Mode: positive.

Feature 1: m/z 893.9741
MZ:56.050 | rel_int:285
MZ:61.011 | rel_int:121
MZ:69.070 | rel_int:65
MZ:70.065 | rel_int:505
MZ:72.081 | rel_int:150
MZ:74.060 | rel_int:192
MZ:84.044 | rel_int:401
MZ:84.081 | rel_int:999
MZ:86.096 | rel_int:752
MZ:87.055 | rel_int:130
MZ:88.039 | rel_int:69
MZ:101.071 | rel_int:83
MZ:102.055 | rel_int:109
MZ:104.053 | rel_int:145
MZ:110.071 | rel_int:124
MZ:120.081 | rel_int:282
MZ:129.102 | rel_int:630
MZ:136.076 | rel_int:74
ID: By mass alone: 136.076 C8H10NO+, 129.102 C6H13N2O+, 120.081 C8H10N+, 110.071 C5H8N3+, 102.055 C4H8NO2+, 101.071 C4H9N2O+, 88.039 C3H6NO2+, 87.055 C3H7N2O+, 86.096 C5H12N+, 84.081 C5H10N+, 84.044 C4H6NO+, 74.060 C3H8NO+, 72.081 C4H10N+, 70.065 C4H8N+, 69.070 C5H9+, 56.050 C3H6N+. Commonly read as 120.081 (phenylalanine immonium), 86.096 (leucine or isoleucine immonium), 84.081 (lysine or pipecolate immonium), though other structures fit. Formula: undetermined. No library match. Observed at 4.6 min.

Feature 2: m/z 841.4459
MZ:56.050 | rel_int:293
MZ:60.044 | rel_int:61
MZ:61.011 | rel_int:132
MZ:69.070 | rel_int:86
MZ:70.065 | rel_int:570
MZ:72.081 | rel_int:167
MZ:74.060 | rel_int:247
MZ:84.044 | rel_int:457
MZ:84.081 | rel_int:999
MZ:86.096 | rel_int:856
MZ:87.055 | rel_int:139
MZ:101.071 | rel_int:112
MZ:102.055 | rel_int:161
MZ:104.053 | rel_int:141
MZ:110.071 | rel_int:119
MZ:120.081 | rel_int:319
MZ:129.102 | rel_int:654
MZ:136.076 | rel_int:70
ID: By mass alone: 136.076 C8H10NO+, 129.102 C6H13N2O+, 120.081 C8H10N+, 110.071 C5H8N3+, 102.055 C4H8NO2+, 101.071 C4H9N2O+, 87.055 C3H7N2O+, 86.096 C5H12N+, 84.081 C5H10N+, 84.044 C4H6NO+, 74.060 C3H8NO+, 72.081 C4H10N+, 70.065 C4H8N+, 69.070 C5H9+, 60.044 C2H6NO+, 56.050 C3H6N+. Commonly read as 120.081 (phenylalanine immonium), 86.096 (leucine or isoleucine immonium), 84.081 (lysine or pipecolate immonium), though other structures fit. Formula: undetermined. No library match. Observed at 4.6 min.

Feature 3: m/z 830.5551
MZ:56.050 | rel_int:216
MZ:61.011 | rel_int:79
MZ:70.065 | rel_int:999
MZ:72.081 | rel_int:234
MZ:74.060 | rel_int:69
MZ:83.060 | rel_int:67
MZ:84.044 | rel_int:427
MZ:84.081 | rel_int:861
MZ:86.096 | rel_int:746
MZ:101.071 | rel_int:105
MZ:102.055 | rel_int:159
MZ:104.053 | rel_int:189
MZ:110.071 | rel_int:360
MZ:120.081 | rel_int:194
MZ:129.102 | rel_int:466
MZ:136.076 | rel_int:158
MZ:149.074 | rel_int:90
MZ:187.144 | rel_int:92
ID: By mass alone: 136.076 C8H10NO+, 129.102 C6H13N2O+, 120.081 C8H10N+, 110.071 C5H8N3+, 102.055 C4H8NO2+, 101.071 C4H9N2O+, 86.096 C5H12N+, 84.081 C5H10N+, 84.044 C4H6NO+, 83.060 C4H7N2+, 74.060 C3H8NO+, 72.081 C4H10N+, 70.065 C4H8N+, 56.050 C3H6N+. Commonly read as 136.076 (tyrosine immonium), 120.081 (phenylalanine immonium), 110.071 (histidine immonium), though other structures fit. Formula: undetermined. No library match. Observed at 4.6 min.

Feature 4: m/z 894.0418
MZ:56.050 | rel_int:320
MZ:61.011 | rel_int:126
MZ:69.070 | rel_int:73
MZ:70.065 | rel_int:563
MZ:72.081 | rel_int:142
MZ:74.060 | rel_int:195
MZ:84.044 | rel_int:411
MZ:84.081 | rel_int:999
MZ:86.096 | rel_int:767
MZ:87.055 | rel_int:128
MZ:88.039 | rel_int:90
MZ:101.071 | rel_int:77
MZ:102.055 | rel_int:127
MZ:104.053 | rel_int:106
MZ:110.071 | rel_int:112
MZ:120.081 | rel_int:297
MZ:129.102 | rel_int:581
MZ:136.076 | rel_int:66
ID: By mass alone: 136.076 C8H10NO+, 129.102 C6H13N2O+, 120.081 C8H10N+, 110.071 C5H8N3+, 102.055 C4H8NO2+, 101.071 C4H9N2O+, 88.039 C3H6NO2+, 87.055 C3H7N2O+, 86.096 C5H12N+, 84.081 C5H10N+, 84.044 C4H6NO+, 74.060 C3H8NO+, 72.081 C4H10N+, 70.065 C4H8N+, 69.070 C5H9+, 56.050 C3H6N+. Commonly read as 120.081 (phenylalanine immonium), 86.096 (leucine or isoleucine immonium), 84.081 (lysine or pipecolate immonium), though other structures fit. Formula: undetermined. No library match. Observed at 4.6 min.

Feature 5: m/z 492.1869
MZ:68.050 | rel_int:33
MZ:85.028 | rel_int:34
MZ:95.013 | rel_int:43 | ann:C5H3O2+
MZ:105.070 | rel_int:65 | ann:C8H9+
MZ:107.049 | rel_int:821 | ann:C7H7O+
MZ:114.055 | rel_int:89
MZ:121.065 | rel_int:53 | ann:C8H9O+
MZ:122.101 | rel_int:25
MZ:133.065 | rel_int:999 | ann:C9H9O+
MZ:145.065 | rel_int:139 | ann:C10H9O+
MZ:149.060 | rel_int:82 | ann:C9H9O2+
MZ:159.081 | rel_int:40
MZ:217.101 | rel_int:27
MZ:235.112 | rel_int:49 | ann:C17H15O+
MZ:245.096 | rel_int:62 | ann:C18H13O+
MZ:263.106 | rel_int:204 | ann:C18H15O2+
MZ:281.116 | rel_int:404 | ann:C18H17O3+
MZ:299.127 | rel_int:942 | ann:C18H19O4+
ID: Tentatively Enterolactone 3''-glucuronide, O=C1OCC(Cc2cccc(OC3OC(C(=O)O)C(O)C(O)C3O)c2)C1Cc1cccc(O)c1 or a related isomer (C24H26O10, [M+NH4]+). Observed at 4.7 min.
Candidates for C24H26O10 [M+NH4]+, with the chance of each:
  Enterolactone 3''-glucuronide, O=C1OCC(Cc2cccc(OC3OC(C(=O)O)C(O)C(O)C3O)c2)C1Cc1cccc(O)c1: 26%
  Enterolactone 3'-glucuronide, O=C1OCC(Cc2cccc(O)c2)C1Cc1cccc(OC2OC(C(=O)O)C(O)C(O)C2O)c1: 24%
  not listed: 50%

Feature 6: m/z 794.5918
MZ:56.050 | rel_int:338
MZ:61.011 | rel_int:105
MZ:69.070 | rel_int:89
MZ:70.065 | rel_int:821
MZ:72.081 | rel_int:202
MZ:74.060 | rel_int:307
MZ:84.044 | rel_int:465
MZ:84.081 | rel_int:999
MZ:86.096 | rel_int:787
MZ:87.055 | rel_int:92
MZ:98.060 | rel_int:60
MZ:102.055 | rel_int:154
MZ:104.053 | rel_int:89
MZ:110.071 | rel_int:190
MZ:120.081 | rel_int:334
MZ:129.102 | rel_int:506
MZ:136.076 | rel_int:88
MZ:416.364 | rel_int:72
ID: By mass alone: 136.076 C8H10NO+, 129.102 C6H13N2O+, 120.081 C8H10N+, 110.071 C5H8N3+, 102.055 C4H8NO2+, 98.060 C5H8NO+, 87.055 C3H7N2O+, 86.096 C5H12N+, 84.081 C5H10N+, 84.044 C4H6NO+, 74.060 C3H8NO+, 72.081 C4H10N+, 70.065 C4H8N+, 69.070 C5H9+, 56.050 C3H6N+. Commonly read as 120.081 (phenylalanine immonium), 110.071 (histidine immonium), 86.096 (leucine or isoleucine immonium), though other structures fit. Formula: undetermined. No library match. Observed at 4.7 min.

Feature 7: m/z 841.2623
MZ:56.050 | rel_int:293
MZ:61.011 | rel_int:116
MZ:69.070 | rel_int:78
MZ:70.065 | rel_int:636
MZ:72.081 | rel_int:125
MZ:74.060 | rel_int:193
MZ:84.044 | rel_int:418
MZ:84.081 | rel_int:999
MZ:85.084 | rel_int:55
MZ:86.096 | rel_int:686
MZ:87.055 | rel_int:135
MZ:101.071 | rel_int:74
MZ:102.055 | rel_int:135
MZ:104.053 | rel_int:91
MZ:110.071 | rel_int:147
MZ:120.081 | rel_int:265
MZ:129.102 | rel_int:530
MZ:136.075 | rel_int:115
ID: By mass alone: 136.075 C8H10NO+, 129.102 C6H13N2O+, 120.081 C8H10N+, 110.071 C5H8N3+, 102.055 C4H8NO2+, 101.071 C4H9N2O+, 87.055 C3H7N2O+, 86.096 C5H12N+, 84.081 C5H10N+, 84.044 C4H6NO+, 74.060 C3H8NO+, 72.081 C4H10N+, 70.065 C4H8N+, 69.070 C5H9+, 56.050 C3H6N+. Commonly read as 120.081 (phenylalanine immonium), 86.096 (leucine or isoleucine immonium), 84.081 (lysine or pipecolate immonium), though other structures fit. Formula: undetermined. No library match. Observed at 4.7 min.

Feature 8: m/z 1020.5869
MZ:70.065 | rel_int:335 | ann:C4H8N+
MZ:72.081 | rel_int:131 | ann:C4H10N+
MZ:84.044 | rel_int:103 | ann:C4H6NO+
MZ:84.081 | rel_int:258 | ann:C5H10N+
MZ:86.096 | rel_int:200 | ann:C5H12N+
MZ:91.069 | rel_int:131
MZ:95.085 | rel_int:127 | ann:C7H11+
MZ:119.085 | rel_int:118 | ann:C9H11+
MZ:126.022 | rel_int:645 | ann:C2H8NO3S+
MZ:129.102 | rel_int:195 | ann:C6H13N2O+
MZ:159.116 | rel_int:128 | ann:C12H15+
MZ:281.226 | rel_int:128 | ann:C21H29+
MZ:323.237 | rel_int:228
MZ:341.249 | rel_int:91
MZ:448.250 | rel_int:219
MZ:466.262 | rel_int:999 | ann:C25H40NO5S+
MZ:484.273 | rel_int:197
MZ:502.283 | rel_int:127
ID: Ion C50H90N3O14S2+, likely [2M+NH4]+ of C25H43NO7S; structure open. Another ion of the same compound would help confirm this. Observed at 4.7 min.

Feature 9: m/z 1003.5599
MZ:70.065 | rel_int:359 | ann:C4H8N+
MZ:84.044 | rel_int:110 | ann:C4H6NO+
MZ:84.081 | rel_int:252 | ann:C5H10N+
MZ:86.096 | rel_int:236 | ann:C5H12N+
MZ:105.070 | rel_int:93 | ann:C8H9+
MZ:109.101 | rel_int:134 | ann:C8H13+
MZ:120.081 | rel_int:143 | ann:C8H10N+
MZ:126.022 | rel_int:660 | ann:C2H8NO3S+
MZ:129.102 | rel_int:142 | ann:C6H13N2O+
MZ:145.101 | rel_int:93 | ann:C11H13+
MZ:147.117 | rel_int:83 | ann:C11H15+
MZ:159.117 | rel_int:144 | ann:C12H15+
MZ:161.132 | rel_int:105 | ann:C12H17+
MZ:281.226 | rel_int:117 | ann:C21H29+
MZ:323.237 | rel_int:146
MZ:448.251 | rel_int:206 | ann:C25H38NO4S+
MZ:466.262 | rel_int:999 | ann:C25H40NO5S+
MZ:484.273 | rel_int:133
ID: Tentative composition C50H87N2O14S2+. Likely class: Steroids and steroid derivatives. Observed at 4.7 min.
Candidates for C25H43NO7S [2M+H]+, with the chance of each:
  CC(CC(=O)NCCS(=O)(=O)O)C1CCC2C3C(O)C(O)C4CC(O)CCC4(C)C3CCC12C (in silico): 17%
  CC12CCC(O)CC1CC(O)C1C2CC(O)C2(C)C(CCCC(=O)NCCS(=O)(=O)O)CCC12: 4%
  not listed: 79%

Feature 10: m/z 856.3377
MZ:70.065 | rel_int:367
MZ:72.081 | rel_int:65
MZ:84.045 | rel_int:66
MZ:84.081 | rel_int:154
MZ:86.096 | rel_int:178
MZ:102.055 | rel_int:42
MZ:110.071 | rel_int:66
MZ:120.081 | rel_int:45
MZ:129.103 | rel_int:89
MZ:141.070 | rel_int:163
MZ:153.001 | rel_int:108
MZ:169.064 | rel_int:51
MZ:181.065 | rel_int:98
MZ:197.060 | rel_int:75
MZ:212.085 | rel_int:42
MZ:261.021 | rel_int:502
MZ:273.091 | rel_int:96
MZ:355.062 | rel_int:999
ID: By mass alone: 141.070 C11H9+, 129.103 C6H13N2O+, 110.071 C5H8N3+, 86.096 C5H12N+, 84.081 C5H10N+, 84.045 C4H6NO+, 72.081 C4H10N+, 70.065 C4H8N+. Commonly read as 86.096 (leucine or isoleucine immonium), 84.081 (lysine or pipecolate immonium), 70.065 (proline immonium), though other structures fit. Formula: undetermined. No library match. Observed at 4.7 min.

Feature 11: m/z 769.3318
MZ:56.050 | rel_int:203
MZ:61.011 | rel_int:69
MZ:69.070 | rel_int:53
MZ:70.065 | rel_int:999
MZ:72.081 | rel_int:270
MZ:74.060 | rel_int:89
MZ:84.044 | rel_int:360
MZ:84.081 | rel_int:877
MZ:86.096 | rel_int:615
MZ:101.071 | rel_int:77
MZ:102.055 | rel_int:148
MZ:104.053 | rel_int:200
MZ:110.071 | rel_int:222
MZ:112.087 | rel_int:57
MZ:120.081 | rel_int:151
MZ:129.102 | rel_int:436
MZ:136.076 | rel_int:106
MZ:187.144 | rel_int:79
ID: By mass alone: 136.076 C8H10NO+, 129.102 C6H13N2O+, 120.081 C8H10N+, 112.087 C5H10N3+, 110.071 C5H8N3+, 102.055 C4H8NO2+, 101.071 C4H9N2O+, 86.096 C5H12N+, 84.081 C5H10N+, 84.044 C4H6NO+, 74.060 C3H8NO+, 72.081 C4H10N+, 70.065 C4H8N+, 69.070 C5H9+, 56.050 C3H6N+. Commonly read as 120.081 (phenylalanine immonium), 110.071 (histidine immonium), 86.096 (leucine or isoleucine immonium), though other structures fit. Formula: undetermined. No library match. Observed at 4.7 min.

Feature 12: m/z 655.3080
MZ:70.065 | rel_int:143 | ann:C4H8N+
MZ:70.940 | rel_int:65
MZ:86.096 | rel_int:409 | ann:C5H12N+
MZ:120.081 | rel_int:999 | ann:C8H10N+
MZ:135.066 | rel_int:70
MZ:154.107 | rel_int:69
MZ:172.121 | rel_int:63
MZ:177.102 | rel_int:386 | ann:C10H13N2O+
MZ:205.097 | rel_int:185 | ann:C11H13N2O2+
MZ:245.164 | rel_int:72 | ann:C15H21N2O+
MZ:262.118 | rel_int:237 | ann:C13H16N3O3+
MZ:281.112 | rel_int:129 | ann:C13H17N2O5+
MZ:347.206 | rel_int:169
MZ:375.201 | rel_int:118 | ann:C18H31O8+
MZ:588.676 | rel_int:72
ID: Tentatively CC(C)CC(NC(=O)CNC(=O)C(Cc1ccccc1)NC(=O)CN)C(=O)NC(Cc1ccccc1)C(=O)NC(CC(=O)O)C(=O)O or a related isomer (C32H42N6O9, [M+H]+). Likely class: Polypeptides. Observed at 4.7 min.
Candidates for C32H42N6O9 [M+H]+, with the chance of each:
  CC(C)CC(NC(=O)CNC(=O)C(Cc1ccccc1)NC(=O)CN)C(=O)NC(Cc1ccccc1)C(=O)NC(CC(=O)O)C(=O)O: 35%
  CCC(C)C(NC(=O)CNC(=O)C(Cc1ccccc1)NC(=O)CN)C(=O)NC(Cc1ccccc1)C(=O)NC(CC(=O)O)C(=O)O (in silico): 3%
  not listed: 62%

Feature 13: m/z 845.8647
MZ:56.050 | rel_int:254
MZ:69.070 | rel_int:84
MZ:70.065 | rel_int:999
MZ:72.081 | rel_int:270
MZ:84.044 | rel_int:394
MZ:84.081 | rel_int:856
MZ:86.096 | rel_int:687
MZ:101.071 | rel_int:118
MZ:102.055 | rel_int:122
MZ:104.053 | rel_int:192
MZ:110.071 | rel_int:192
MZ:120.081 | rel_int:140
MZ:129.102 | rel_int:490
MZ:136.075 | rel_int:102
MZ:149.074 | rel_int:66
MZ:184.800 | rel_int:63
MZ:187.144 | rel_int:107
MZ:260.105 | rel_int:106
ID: By mass alone: 136.075 C8H10NO+, 129.102 C6H13N2O+, 120.081 C8H10N+, 110.071 C5H8N3+, 102.055 C4H8NO2+, 101.071 C4H9N2O+, 86.096 C5H12N+, 84.081 C5H10N+, 84.044 C4H6NO+, 72.081 C4H10N+, 70.065 C4H8N+, 69.070 C5H9+, 56.050 C3H6N+. Commonly read as 110.071 (histidine immonium), 86.096 (leucine or isoleucine immonium), 84.081 (lysine or pipecolate immonium), though other structures fit. Formula: undetermined. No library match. Observed at 4.7 min.

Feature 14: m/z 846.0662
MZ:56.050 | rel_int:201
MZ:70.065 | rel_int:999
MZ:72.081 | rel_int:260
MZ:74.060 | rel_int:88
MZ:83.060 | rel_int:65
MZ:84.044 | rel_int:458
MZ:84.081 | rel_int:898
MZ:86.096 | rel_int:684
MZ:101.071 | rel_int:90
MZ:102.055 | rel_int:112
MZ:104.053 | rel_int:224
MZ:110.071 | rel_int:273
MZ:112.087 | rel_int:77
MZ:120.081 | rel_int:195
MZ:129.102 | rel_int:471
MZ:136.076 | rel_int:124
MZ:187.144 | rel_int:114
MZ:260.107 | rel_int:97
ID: By mass alone: 136.076 C8H10NO+, 129.102 C6H13N2O+, 120.081 C8H10N+, 112.087 C5H10N3+, 110.071 C5H8N3+, 102.055 C4H8NO2+, 101.071 C4H9N2O+, 86.096 C5H12N+, 84.081 C5H10N+, 84.044 C4H6NO+, 83.060 C4H7N2+, 74.060 C3H8NO+, 72.081 C4H10N+, 70.065 C4H8N+, 56.050 C3H6N+. Commonly read as 120.081 (phenylalanine immonium), 110.071 (histidine immonium), 86.096 (leucine or isoleucine immonium), though other structures fit. Formula: undetermined. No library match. Observed at 4.8 min.

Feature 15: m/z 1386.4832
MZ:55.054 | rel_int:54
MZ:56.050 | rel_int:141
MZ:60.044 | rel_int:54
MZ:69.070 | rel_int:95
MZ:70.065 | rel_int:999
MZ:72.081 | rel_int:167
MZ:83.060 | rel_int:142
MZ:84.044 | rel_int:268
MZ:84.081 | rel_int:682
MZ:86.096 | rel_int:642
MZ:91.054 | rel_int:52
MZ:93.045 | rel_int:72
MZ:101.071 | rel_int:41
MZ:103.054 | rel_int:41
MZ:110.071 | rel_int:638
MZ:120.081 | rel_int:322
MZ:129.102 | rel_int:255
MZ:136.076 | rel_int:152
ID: By mass alone: 136.076 C8H10NO+, 129.102 C6H13N2O+, 120.081 C8H10N+, 110.071 C5H8N3+, 93.045 C5H5N2+, 91.054 C7H7+, 86.096 C5H12N+, 84.081 C5H10N+, 84.044 C4H6NO+, 83.060 C4H7N2+, 72.081 C4H10N+, 70.065 C4H8N+, 69.070 C5H9+, 60.044 C2H6NO+, 56.050 C3H6N+, 55.054 C4H7+. Commonly read as 136.076 (tyrosine immonium), 120.081 (phenylalanine immonium), 110.071 (histidine immonium), though other structures fit. Formula: undetermined. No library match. Observed at 4.8 min.

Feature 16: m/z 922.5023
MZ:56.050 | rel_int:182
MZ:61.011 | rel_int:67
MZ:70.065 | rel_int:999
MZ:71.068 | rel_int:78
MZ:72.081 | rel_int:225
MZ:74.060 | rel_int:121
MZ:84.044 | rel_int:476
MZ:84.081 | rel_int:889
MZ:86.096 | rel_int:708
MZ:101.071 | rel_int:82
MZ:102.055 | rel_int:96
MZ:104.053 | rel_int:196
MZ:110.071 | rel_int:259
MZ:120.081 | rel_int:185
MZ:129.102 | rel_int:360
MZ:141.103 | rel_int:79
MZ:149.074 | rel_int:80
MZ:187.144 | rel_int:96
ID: By mass alone: 141.103 C7H13N2O+, 129.102 C6H13N2O+, 120.081 C8H10N+, 110.071 C5H8N3+, 102.055 C4H8NO2+, 101.071 C4H9N2O+, 86.096 C5H12N+, 84.081 C5H10N+, 84.044 C4H6NO+, 74.060 C3H8NO+, 72.081 C4H10N+, 70.065 C4H8N+, 56.050 C3H6N+. Commonly read as 120.081 (phenylalanine immonium), 110.071 (histidine immonium), 86.096 (leucine or isoleucine immonium), though other structures fit. Formula: undetermined. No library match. Observed at 4.8 min.

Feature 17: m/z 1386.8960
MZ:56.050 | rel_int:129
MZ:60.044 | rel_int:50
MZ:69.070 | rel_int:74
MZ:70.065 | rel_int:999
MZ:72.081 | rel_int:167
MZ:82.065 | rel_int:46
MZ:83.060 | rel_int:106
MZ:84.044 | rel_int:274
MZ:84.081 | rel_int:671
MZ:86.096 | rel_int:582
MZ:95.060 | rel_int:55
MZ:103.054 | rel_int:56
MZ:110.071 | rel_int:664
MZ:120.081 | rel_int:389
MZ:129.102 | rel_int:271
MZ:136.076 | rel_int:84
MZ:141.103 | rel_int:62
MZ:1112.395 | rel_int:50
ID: By mass alone: 141.103 C7H13N2O+, 136.076 C8H10NO+, 129.102 C6H13N2O+, 120.081 C8H10N+, 110.071 C5H8N3+, 103.054 C8H7+, 95.060 C5H7N2+, 86.096 C5H12N+, 84.081 C5H10N+, 84.044 C4H6NO+, 83.060 C4H7N2+, 72.081 C4H10N+, 70.065 C4H8N+, 69.070 C5H9+, 60.044 C2H6NO+, 56.050 C3H6N+. Commonly read as 120.081 (phenylalanine immonium), 110.071 (histidine immonium), 86.096 (leucine or isoleucine immonium), though other structures fit. Formula: undetermined. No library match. Observed at 4.8 min.

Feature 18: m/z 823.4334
MZ:55.054 | rel_int:66 | ann:C4H7+
MZ:70.065 | rel_int:999 | ann:C4H8N+
MZ:72.081 | rel_int:580 | ann:C4H10N+
MZ:84.081 | rel_int:57 | ann:C5H10N+
MZ:91.069 | rel_int:51
MZ:120.081 | rel_int:300 | ann:C8H10N+
MZ:171.113 | rel_int:108 | ann:C8H15N2O2+
MZ:181.097 | rel_int:433 | ann:C9H13N2O2+
MZ:195.076 | rel_int:59 | ann:C9H11N2O3+
MZ:199.108 | rel_int:106 | ann:C9H15N2O3+
MZ:214.119 | rel_int:154 | ann:C9H16N3O3+
MZ:280.164 | rel_int:165 | ann:C14H22N3O3+
MZ:394.208 | rel_int:165
MZ:412.218 | rel_int:63
MZ:476.251 | rel_int:49
MZ:493.276 | rel_int:240
MZ:511.284 | rel_int:101
MZ:610.323 | rel_int:140 | ann:C32H44N5O7+
ID: Ion C41H59N8O10+, likely [M+H]+ of C41H58N8O10; structure open. Observed at 4.8 min.

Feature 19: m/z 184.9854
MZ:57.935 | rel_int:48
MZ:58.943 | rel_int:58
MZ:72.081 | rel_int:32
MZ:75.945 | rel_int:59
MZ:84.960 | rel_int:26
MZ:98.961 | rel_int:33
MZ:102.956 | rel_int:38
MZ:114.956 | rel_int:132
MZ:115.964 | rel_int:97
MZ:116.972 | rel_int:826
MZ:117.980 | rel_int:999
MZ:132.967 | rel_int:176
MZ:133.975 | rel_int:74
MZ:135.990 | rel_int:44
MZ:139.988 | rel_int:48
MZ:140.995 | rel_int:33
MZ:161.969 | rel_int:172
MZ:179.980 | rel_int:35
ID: Likely inorganic or metal-containing ion. Observed at 4.8 min.

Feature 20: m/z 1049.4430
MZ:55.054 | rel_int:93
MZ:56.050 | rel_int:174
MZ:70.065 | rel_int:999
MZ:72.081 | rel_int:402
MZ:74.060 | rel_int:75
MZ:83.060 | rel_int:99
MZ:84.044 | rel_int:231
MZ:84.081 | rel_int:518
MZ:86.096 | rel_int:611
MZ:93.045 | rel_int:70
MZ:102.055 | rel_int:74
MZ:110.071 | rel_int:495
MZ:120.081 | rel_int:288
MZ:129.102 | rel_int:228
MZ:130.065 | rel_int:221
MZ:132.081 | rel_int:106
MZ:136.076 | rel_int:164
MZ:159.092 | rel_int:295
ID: By mass alone: 159.092 C10H11N2+, 136.076 C8H10NO+, 132.081 C9H10N+, 130.065 C9H8N+, 129.102 C6H13N2O+, 120.081 C8H10N+, 110.071 C5H8N3+, 102.055 C4H8NO2+, 93.045 C5H5N2+, 86.096 C5H12N+, 84.081 C5H10N+, 84.044 C4H6NO+, 83.060 C4H7N2+, 74.060 C3H8NO+, 72.081 C4H10N+, 70.065 C4H8N+, 56.050 C3H6N+, 55.054 C4H7+. Commonly read as 159.092 (tryptophan immonium), 136.076 (tyrosine immonium), 130.065 (indole methylene), though other structures fit. Formula: undetermined. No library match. Observed at 4.8 min.

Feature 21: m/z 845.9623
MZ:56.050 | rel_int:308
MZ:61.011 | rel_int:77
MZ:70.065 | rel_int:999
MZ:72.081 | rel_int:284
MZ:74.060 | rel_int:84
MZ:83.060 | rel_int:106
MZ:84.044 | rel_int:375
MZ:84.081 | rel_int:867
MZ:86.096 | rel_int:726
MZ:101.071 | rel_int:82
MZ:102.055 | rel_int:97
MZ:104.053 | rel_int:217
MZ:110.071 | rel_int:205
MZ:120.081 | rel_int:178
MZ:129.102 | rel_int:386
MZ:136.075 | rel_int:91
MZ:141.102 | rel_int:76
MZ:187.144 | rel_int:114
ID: By mass alone: 136.075 C8H10NO+, 129.102 C6H13N2O+, 120.081 C8H10N+, 110.071 C5H8N3+, 102.055 C4H8NO2+, 101.071 C4H9N2O+, 86.096 C5H12N+, 84.081 C5H10N+, 84.044 C4H6NO+, 83.060 C4H7N2+, 74.060 C3H8NO+, 72.081 C4H10N+, 70.065 C4H8N+, 56.050 C3H6N+. Commonly read as 120.081 (phenylalanine immonium), 110.071 (histidine immonium), 86.096 (leucine or isoleucine immonium), though other structures fit. Formula: undetermined. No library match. Observed at 4.8 min.

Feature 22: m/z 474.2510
MZ:71.086 | rel_int:315 | ann:C5H11+
MZ:81.070 | rel_int:151 | ann:C6H9+
MZ:86.006 | rel_int:240 | ann:C3H4NS+
MZ:91.064 | rel_int:144
MZ:93.070 | rel_int:143 | ann:C7H9+
MZ:99.080 | rel_int:205 | ann:C6H11O+
MZ:102.037 | rel_int:239 | ann:C4H8NS+
MZ:131.016 | rel_int:152 | ann:C5H7O2S+
MZ:131.086 | rel_int:194 | ann:C10H11+
MZ:132.011 | rel_int:721 | ann:C4H6NO2S+
MZ:148.043 | rel_int:999 | ann:C5H10NO2S+
MZ:157.101 | rel_int:195 | ann:C12H13+
MZ:175.112 | rel_int:135 | ann:C12H15O+
MZ:273.184 | rel_int:185 | ann:C18H25O2+
MZ:291.196 | rel_int:325 | ann:C18H27O3+
MZ:305.211 | rel_int:147 | ann:C19H29O3+
MZ:438.230 | rel_int:309 | ann:C23H36NO5S+ (2 H2O lost)
MZ:456.239 | rel_int:205
ID: Ion C23H40NO7S+, likely [M+H]+ of C23H39NO7S; structure open. Likely class: Carboxylic acids and derivatives. Observed at 4.8 min.

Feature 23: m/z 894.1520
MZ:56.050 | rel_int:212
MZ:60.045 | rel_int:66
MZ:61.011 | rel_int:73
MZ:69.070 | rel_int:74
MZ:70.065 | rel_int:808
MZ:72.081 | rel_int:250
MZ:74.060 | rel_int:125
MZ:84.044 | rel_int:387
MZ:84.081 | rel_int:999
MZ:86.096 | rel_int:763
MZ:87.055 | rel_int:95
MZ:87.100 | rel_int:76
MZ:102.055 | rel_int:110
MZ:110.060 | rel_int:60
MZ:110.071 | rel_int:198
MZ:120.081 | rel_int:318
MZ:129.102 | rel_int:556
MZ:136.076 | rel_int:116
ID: By mass alone: 136.076 C8H10NO+, 129.102 C6H13N2O+, 120.081 C8H10N+, 110.071 C5H8N3+, 110.060 C6H8NO+, 102.055 C4H8NO2+, 87.055 C3H7N2O+, 86.096 C5H12N+, 84.081 C5H10N+, 84.044 C4H6NO+, 74.060 C3H8NO+, 72.081 C4H10N+, 70.065 C4H8N+, 69.070 C5H9+, 60.045 C2H6NO+, 56.050 C3H6N+. Commonly read as 120.081 (phenylalanine immonium), 110.071 (histidine immonium), 86.096 (leucine or isoleucine immonium), though other structures fit. Formula: undetermined. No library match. Observed at 4.8 min.

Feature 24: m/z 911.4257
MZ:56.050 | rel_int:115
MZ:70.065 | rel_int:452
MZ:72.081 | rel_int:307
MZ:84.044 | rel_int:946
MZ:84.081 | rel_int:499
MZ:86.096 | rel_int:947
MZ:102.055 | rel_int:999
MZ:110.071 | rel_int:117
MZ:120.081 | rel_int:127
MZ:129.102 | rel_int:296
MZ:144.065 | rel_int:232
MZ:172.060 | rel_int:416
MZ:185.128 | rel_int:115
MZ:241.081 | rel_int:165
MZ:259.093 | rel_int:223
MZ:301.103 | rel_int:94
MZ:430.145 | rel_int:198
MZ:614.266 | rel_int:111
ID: By mass alone: 144.065 C6H10NO3+, 129.102 C6H13N2O+, 120.081 C8H10N+, 110.071 C5H8N3+, 102.055 C4H8NO2+, 86.096 C5H12N+, 84.081 C5H10N+, 84.044 C4H6NO+, 72.081 C4H10N+, 70.065 C4H8N+, 56.050 C3H6N+. Commonly read as 86.096 (leucine or isoleucine immonium), 84.081 (lysine or pipecolate immonium), 84.044 (glutamate or glutamine fragment), though other structures fit. Formula: undetermined. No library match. Observed at 4.8 min.

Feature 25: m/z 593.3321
MZ:55.055 | rel_int:40 | ann:C4H7+
MZ:83.085 | rel_int:43 | ann:C6H11+
MZ:136.076 | rel_int:131 | ann:C8H10NO+
MZ:164.071 | rel_int:192 | ann:C9H10NO2+
MZ:180.101 | rel_int:59 | ann:C10H14NO2+
MZ:211.122 | rel_int:152 | ann:C14H15N2+
MZ:212.130 | rel_int:107 | ann:C14H16N2+•
MZ:225.139 | rel_int:139 | ann:C15H17N2+
MZ:269.126 | rel_int:57
MZ:270.135 | rel_int:74
MZ:271.144 | rel_int:110 | ann:C16H19N2O2+
MZ:283.144 | rel_int:63 | ann:C17H19N2O2+
MZ:285.159 | rel_int:422 | ann:C17H21N2O2+
MZ:343.164 | rel_int:606 | ann:C19H23N2O4+
MZ:344.172 | rel_int:984 | ann:C19H24N2O4+•
MZ:468.247 | rel_int:170
MZ:469.258 | rel_int:113 | ann:C28H37O6+
MZ:593.332 | rel_int:999 | ann:C33H45N4O6+ (precursor)
ID: Ion C33H45N4O6+, likely [M+H]+ of C33H44N4O6; structure open. Likely class: Tetrapyrroles and derivatives. Observed at 4.9 min.
Candidates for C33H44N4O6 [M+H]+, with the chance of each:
  CCC1=C(C)C(CC2=NC(=Cc3[nH]c(CC4NC(=O)C(C)C4CC)c(C)c3CCC(=O)O)C(CCC(=O)O)=C2C)NC1=O (in silico): 17%
  not listed: 83%

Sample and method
Sample origin: Mus musculus
MS platform: Q Exactive
Preparation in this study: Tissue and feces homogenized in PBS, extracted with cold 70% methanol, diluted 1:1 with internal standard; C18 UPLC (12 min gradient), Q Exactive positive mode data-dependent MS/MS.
This injection: genotype: Baat knockout; extract: 70% methanol; material: jejunum
Data set: BAAT knockout mouse metabolome
Repository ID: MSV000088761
